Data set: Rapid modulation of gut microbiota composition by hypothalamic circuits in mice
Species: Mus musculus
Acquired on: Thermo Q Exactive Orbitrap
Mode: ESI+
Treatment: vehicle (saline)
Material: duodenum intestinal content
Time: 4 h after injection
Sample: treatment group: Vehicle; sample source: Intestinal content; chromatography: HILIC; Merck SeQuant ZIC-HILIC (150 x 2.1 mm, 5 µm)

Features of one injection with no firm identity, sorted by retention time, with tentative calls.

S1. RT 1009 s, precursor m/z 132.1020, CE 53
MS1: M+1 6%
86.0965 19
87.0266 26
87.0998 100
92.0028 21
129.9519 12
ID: Ion C6H14NO2+, likely [M+H]+ of C6H13NO2; structure open. Much of the strong signal is not assigned to this ion.

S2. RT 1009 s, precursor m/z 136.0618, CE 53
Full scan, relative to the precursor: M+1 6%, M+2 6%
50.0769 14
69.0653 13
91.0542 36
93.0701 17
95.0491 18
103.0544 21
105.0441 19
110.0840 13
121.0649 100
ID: Ion formula C5H6N5+; adduct and structure open. A better scan would help confirm this. Much of the strong signal is not assigned to this ion.

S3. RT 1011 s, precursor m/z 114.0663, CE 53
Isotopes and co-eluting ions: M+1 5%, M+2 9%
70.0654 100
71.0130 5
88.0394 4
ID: Ion C4H8N3O+, likely [M+H]+ of C4H7N3O; structure open.

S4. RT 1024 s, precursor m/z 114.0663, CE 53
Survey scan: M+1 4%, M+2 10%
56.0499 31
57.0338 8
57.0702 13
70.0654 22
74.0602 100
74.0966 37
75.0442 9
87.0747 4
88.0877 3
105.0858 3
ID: Ion formula C4H8N3O+; adduct and structure open. A better scan would help confirm this.
Assigned peaks: 56.0499 C3H6N+ (CH2N2O lost); 57.0338 C3H5O+ (CH3N3 lost); 74.0602 C3H8NO+ (CN2 lost)

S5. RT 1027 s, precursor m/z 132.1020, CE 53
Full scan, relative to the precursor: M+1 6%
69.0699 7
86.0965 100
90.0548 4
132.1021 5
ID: [M+H]+ of C6H13NO2; a weak lead is Isoleucine, CCC(C)C(N)C(=O)O or something close to it. Class: Carboxylic acids and derivatives.
Assigned peaks: 69.0699 C5H9+ (CH5NO2 lost); 86.0965 C5H12N+ (CH2O2 lost); 90.0548 C3H8NO2+ (C3H6 lost); 132.1021 C6H14NO2+ precursor
Chance of each structure for C6H13NO2 [M+H]+: 0.35 Isoleucine, CCC(C)C(N)C(=O)O; 0.09 Leucine, CC(C)CC(N)C(=O)O; 0.03 Norleucine, CCCCC(N)C(=O)O; 0.53 something else

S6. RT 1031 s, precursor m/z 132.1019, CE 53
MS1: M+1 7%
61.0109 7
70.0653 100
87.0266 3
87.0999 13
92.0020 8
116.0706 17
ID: Ion C6H14NO2+, likely [M+H]+ of C6H13NO2; structure open.
Assigned peaks: 70.0653 C4H8N+ (C2H6O2 lost); 116.0706 C5H10NO2+ (CH4 lost)
Chance of each structure for C6H13NO2 [M+H]+: 0.21 Leucine, CC(C)CC(N)C(=O)O; 0.03 Isoleucine, CCC(C)C(N)C(=O)O; 0.76 something else

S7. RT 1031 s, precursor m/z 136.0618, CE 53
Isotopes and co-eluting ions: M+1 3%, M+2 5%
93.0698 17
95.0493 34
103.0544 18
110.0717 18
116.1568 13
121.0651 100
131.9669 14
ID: Ion formula C5H6N5+; adduct and structure open. A better scan would help confirm this. Much of the strong signal is not assigned to this ion.

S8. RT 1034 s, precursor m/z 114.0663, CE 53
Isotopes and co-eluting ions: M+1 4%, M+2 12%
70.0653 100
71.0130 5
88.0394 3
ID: Ion C4H8N3O+, likely [M+H]+ of C4H7N3O; structure open.

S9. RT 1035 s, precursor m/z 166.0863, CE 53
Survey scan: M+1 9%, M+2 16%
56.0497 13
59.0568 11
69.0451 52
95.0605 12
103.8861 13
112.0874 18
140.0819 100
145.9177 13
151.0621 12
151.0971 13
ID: Ion formula C9H12NO2+; adduct and structure open. A better scan would help confirm this.

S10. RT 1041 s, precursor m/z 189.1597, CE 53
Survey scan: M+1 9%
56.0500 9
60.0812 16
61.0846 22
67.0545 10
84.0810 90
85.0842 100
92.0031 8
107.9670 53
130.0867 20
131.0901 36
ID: Ion formula C9H21N2O2+; adduct and structure open. Much of the strong signal is not assigned to this ion.

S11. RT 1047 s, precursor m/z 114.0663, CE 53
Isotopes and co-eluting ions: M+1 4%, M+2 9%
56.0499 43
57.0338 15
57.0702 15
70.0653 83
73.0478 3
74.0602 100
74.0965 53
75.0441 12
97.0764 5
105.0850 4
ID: Ion formula C4H8N3O+; adduct and structure open. A better scan would help confirm this.

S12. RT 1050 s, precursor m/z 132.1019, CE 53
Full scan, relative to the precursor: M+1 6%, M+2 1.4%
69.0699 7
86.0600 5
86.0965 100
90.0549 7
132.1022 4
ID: [M+H]+ of C6H13NO2; a weak lead is Leucine, CC(C)CC(N)C(=O)O or something close to it. Class: Carboxylic acids and derivatives.
Assigned peaks: 69.0699 C5H9+ (CH5NO2 lost); 86.0600 C4H8NO+ (C2H6O lost); 86.0965 C5H12N+ (CH2O2 lost); 90.0549 C3H8NO2+ (C3H6 lost); 132.1022 C6H14NO2+ precursor
Chance of each structure for C6H13NO2 [M+H]+: 0.54 Leucine, CC(C)CC(N)C(=O)O; 0.06 Isoleucine, CCC(C)C(N)C(=O)O; 0.40 something else

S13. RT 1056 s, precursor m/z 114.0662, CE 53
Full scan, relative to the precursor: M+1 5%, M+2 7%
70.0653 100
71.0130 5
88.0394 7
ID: Ion C4H8N3O+, likely [M+H]+ of C4H7N3O; structure open.

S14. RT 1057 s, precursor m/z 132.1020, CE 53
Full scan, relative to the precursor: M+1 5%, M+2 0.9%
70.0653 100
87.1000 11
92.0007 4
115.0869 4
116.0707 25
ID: Ion C6H14NO2+, likely [M+H]+ of C6H13NO2; structure open.
Assigned peaks: 70.0653 C4H8N+ (C2H6O2 lost); 116.0707 C5H10NO2+ (CH4 lost)
Chance of each structure for C6H13NO2 [M+H]+: 0.20 Leucine, CC(C)CC(N)C(=O)O; 0.03 Isoleucine, CCC(C)C(N)C(=O)O; 0.77 something else

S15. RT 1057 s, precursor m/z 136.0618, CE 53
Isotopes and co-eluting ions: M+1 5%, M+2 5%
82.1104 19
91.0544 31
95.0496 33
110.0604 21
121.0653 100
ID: Best ion formula, uncertain: C5H6N5+. Much of the strong signal is not assigned to this ion.

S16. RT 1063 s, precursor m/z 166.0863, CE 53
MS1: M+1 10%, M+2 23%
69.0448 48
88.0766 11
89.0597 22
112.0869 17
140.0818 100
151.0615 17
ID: Best ion formula, uncertain: C9H12NO2+.

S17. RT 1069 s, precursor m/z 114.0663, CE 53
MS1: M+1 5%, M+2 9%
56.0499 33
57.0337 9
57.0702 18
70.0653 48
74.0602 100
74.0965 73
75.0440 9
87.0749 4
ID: Ion formula C4H8N3O+; adduct and structure open. A better scan would help confirm this.

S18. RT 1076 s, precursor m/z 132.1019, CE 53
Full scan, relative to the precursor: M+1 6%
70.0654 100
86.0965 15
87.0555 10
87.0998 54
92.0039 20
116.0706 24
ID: [M+H]+ of C6H13NO2; a weak lead is Leucine, CC(C)CC(N)C(=O)O or something close to it. Class: Carboxylic acids and derivatives.
Assigned peaks: 70.0654 C4H8N+ (C2H6O2 lost); 86.0965 C5H12N+ (CH2O2 lost); 116.0706 C5H10NO2+ (CH4 lost)
Chance of each structure for C6H13NO2 [M+H]+: 0.55 Leucine, CC(C)CC(N)C(=O)O; 0.05 Isoleucine, CCC(C)C(N)C(=O)O; 0.40 something else

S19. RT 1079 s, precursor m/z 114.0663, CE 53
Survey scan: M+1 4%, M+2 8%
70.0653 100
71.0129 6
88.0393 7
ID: Ion C4H8N3O+, likely [M+H]+ of C4H7N3O; structure open.

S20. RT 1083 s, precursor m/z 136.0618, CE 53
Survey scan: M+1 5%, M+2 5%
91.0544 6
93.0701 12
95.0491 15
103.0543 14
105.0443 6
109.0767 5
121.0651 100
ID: Ion formula C5H6N5+; adduct and structure open. A better scan would help confirm this. Much of the strong signal is not assigned to this ion.

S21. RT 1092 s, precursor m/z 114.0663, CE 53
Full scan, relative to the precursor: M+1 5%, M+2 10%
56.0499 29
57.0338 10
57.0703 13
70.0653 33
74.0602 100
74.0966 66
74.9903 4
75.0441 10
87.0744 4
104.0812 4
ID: Ion formula C4H8N3O+; adduct and structure open. A better scan would help confirm this.
Assigned peaks: 56.0499 C3H6N+ (CH2N2O lost); 57.0338 C3H5O+ (CH3N3 lost); 74.0602 C3H8NO+ (CN2 lost)

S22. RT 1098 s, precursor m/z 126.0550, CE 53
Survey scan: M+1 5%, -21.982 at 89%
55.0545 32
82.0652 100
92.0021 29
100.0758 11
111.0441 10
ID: Ion C6H8NO2+, likely [M+H]+ of C6H7NO2; structure open.
Assigned peaks: 55.0545 C4H7+ (C2HNO2 lost); 82.0652 C5H8N+ (CO2 lost)

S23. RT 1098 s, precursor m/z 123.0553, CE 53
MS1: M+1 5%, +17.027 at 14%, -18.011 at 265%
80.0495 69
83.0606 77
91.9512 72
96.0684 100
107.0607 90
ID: Ion C6H7N2O+, likely [M+H]+ of C6H6N2O; structure open.

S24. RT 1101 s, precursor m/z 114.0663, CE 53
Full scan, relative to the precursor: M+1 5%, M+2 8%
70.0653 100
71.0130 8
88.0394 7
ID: Ion C4H8N3O+, likely [M+H]+ of C4H7N3O; structure open.

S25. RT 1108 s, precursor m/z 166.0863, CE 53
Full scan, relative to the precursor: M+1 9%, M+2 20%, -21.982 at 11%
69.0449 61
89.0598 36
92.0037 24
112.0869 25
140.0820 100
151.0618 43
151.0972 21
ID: Best ion formula, uncertain: C9H12NO2+.

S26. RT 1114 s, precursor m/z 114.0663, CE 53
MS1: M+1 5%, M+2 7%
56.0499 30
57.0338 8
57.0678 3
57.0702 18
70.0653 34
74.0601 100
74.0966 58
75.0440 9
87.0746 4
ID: Ion formula C4H8N3O+; adduct and structure open. A better scan would help confirm this.
Assigned peaks: 56.0499 C3H6N+ (CH2N2O lost); 57.0338 C3H5O+ (CH3N3 lost); 74.0601 C3H8NO+ (CN2 lost)

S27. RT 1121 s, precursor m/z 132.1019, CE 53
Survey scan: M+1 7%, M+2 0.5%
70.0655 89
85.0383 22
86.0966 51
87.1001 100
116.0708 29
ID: Ion C6H14NO2+, likely [M+H]+ of C6H13NO2; structure open.
Assigned peaks: 70.0655 C4H8N+ (C2H6O2 lost); 86.0966 C5H12N+ (CH2O2 lost); 116.0708 C5H10NO2+ (CH4 lost)
Chance of each structure for C6H13NO2 [M+H]+: 0.27 Isoleucine, CCC(C)C(N)C(=O)O; 0.04 tert-leucine, CC(C)(C)C(N)C(=O)O; 0.69 something else

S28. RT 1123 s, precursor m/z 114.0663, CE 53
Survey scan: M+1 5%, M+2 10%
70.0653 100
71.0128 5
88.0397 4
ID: Ion C4H8N3O+, likely [M+H]+ of C4H7N3O; structure open.

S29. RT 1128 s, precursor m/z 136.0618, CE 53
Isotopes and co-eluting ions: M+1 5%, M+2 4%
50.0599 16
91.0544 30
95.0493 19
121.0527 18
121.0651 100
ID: Best ion formula, uncertain: C5H6N5+. Much of the strong signal is not assigned to this ion.

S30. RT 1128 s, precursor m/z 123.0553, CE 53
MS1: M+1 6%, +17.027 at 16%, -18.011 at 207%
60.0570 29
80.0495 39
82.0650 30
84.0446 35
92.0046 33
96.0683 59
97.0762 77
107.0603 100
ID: Best ion formula, uncertain: C6H7N2O+. Much of the strong signal is not assigned to this ion.

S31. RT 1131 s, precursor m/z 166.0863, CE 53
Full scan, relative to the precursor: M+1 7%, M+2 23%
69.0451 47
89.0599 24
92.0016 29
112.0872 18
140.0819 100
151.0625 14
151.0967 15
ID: Best ion formula, uncertain: C9H12NO2+.

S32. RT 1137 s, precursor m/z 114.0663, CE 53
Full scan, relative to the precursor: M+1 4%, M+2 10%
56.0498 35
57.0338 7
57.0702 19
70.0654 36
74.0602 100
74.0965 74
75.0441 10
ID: Ion formula C4H8N3O+; adduct and structure open. A better scan would help confirm this.

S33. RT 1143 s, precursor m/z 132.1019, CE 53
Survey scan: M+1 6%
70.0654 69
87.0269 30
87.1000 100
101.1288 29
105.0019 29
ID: Ion formula C6H14NO2+; adduct and structure open. Much of the strong signal is not assigned to this ion.

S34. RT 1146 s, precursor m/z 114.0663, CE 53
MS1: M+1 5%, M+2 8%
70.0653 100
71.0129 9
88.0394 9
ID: Ion C4H8N3O+, likely [M+H]+ of C4H7N3O; structure open.
